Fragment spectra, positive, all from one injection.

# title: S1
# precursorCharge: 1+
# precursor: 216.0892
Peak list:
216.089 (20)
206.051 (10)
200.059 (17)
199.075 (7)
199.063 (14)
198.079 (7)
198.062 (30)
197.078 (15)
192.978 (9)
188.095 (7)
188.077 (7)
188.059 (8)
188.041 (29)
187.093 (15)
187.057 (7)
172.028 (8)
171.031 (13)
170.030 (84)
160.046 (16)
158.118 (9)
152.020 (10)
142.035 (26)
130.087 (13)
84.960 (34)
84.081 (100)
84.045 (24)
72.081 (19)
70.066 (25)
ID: Fragments with one fitting formula: 84.081 C5H10N+, 84.045 C4H6NO+, 72.081 C4H10N+, 70.066 C4H8N+. Often a marker: 84.081 (lysine or pipecolate immonium), 84.045 (glutamate or glutamine fragment), 70.066 (proline immonium); isomers are possible. Formula: undetermined. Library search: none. Elutes at 13 s.

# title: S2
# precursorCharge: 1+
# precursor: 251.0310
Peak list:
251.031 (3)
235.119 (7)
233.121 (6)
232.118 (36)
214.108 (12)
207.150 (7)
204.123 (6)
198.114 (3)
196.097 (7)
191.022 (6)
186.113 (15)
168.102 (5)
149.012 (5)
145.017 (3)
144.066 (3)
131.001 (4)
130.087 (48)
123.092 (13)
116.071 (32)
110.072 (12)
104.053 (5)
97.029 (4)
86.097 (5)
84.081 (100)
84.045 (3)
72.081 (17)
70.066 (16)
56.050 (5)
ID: Formula: undetermined. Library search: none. Elutes at 15 s.

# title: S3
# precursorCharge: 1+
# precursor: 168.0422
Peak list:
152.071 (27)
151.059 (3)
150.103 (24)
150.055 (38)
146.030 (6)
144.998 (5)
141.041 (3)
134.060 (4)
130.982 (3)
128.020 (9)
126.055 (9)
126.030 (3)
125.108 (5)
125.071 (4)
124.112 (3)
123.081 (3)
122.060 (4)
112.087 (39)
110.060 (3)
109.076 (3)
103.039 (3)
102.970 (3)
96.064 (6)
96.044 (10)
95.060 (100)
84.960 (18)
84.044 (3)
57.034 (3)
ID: Composition C6H11KNO2+; not identified further. Another ion of the same compound would help confirm this. Much of the strong signal is not assigned to this ion. Elutes at 18 s.

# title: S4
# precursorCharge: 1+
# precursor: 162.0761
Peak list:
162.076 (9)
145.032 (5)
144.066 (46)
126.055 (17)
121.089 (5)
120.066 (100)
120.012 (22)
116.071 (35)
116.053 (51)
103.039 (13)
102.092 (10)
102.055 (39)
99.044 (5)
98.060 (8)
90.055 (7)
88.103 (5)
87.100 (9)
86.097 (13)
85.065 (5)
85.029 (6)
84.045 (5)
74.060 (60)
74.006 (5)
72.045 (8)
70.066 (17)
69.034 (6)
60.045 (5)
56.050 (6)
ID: Ion C6H12NO4+, likely [M+H]+ of C6H11NO4; structure open. Likely class: Carboxylic acids and derivatives. Elutes at 19 s.
Peak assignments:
56.050 C3H6N+
60.045 C2H6NO+
69.034 C4H5O+ (C2H7NO3 lost)
70.066 C4H8N+ (C2H4O4 lost)
72.045 C3H6NO+ (C3H6O3 lost)
74.060 C3H8NO+ (C3H4O3 lost)
84.045 C4H6NO+ (C2H6O3 lost)
85.029 C4H5O2+ (C2H7NO2 lost)
85.065 C5H9O+ (CH3NO3 lost)
90.055 C3H8NO2+ (C3H4O2 lost)
98.060 C5H8NO+ (CH2O2 + H2O lost)
99.044 C5H7O2+ (CH5NO2 lost)
102.055 C4H8NO2+ (C2H4O2 lost)
103.039 C4H7O3+ (C2H5NO lost)
116.071 C5H10NO2+ (CH2O2 lost)
120.066 C4H10NO3+ (C2H2O lost)
126.055 C6H8NO2+ (2 H2O lost)
144.066 C6H10NO3+ (H2O lost)
162.076 C6H12NO4+ (precursor)
Ranked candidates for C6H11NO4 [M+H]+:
N-acetyl-threonine, CC(=O)NC(C(=O)O)C(C)O 32%
something else 68%

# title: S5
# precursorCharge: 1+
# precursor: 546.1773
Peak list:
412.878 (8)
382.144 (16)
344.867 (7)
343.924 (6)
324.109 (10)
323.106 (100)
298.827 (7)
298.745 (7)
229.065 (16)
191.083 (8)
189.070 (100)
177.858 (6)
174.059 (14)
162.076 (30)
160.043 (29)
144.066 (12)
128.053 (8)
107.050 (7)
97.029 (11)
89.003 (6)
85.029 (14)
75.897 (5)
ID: Fragments with one fitting formula: 162.076 C6H12NO4+, 144.066 C6H10NO3+, 107.050 C7H7O+, 97.029 C5H5O2+, 85.029 C4H5O2+. Formula: undetermined. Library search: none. Elutes at 39 s.

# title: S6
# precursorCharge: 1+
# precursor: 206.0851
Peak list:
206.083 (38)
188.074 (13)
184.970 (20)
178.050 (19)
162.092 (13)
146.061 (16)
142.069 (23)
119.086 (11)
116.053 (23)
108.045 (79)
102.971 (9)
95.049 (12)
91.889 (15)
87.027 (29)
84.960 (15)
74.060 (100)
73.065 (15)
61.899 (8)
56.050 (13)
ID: Ion C8H16NO3S+, likely [M+H]+ of C8H15NO3S; structure open. This scan alone may not settle the call. Elutes at 44 s.
Peak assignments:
56.050 C3H6N+
73.065 C4H9O+
74.060 C3H8NO+
87.027 C4H7S+
95.049 C6H7O+
108.045 C6H6NO+ (C2H10O2S lost)
116.053 C5H10NS+ (C3H6O3 lost)
142.069 C7H12NS+ (CH2O2 + H2O lost)
188.074 C8H14NO2S+ (H2O lost)
206.083 C8H16NO3S+ (precursor)
Ranked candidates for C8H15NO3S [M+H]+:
CC(O)C1NC(C(=O)O)C(C)(C)S1 (in silico) 9%
CC1(CO)NC(C(=O)O)C(C)(C)S1 (in silico) 3%
something else 88%

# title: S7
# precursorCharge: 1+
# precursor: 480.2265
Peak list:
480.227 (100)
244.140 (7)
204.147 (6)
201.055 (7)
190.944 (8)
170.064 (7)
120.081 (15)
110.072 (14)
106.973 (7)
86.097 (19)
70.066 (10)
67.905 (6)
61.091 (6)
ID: Tentative composition C25H35KN3O4+. Another ion of the same compound would help confirm this. Elutes at 157 s.
Peak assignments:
70.066 C4H8N+
86.097 C5H12N+
110.072 C5H8N3+
120.081 C8H10N+
201.055 C12H9O3+
480.227 C25H35KN3O4+ (precursor)

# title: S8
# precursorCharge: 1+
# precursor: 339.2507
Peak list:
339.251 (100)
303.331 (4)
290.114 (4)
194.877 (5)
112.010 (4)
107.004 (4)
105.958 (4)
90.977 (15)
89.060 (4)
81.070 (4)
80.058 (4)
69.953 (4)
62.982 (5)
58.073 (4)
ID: Composition C18H36NaO4+; not identified further. Another ion of the same compound would help confirm this. Elutes at 267 s.

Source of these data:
Organism: Homo sapiens
Mass spectrometer: Q Exactive
Preparation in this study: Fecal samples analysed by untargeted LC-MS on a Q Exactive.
Clinical group: inflammatory bowel disease
Material: feces
Study: IBD Stool Samples Metabolomics
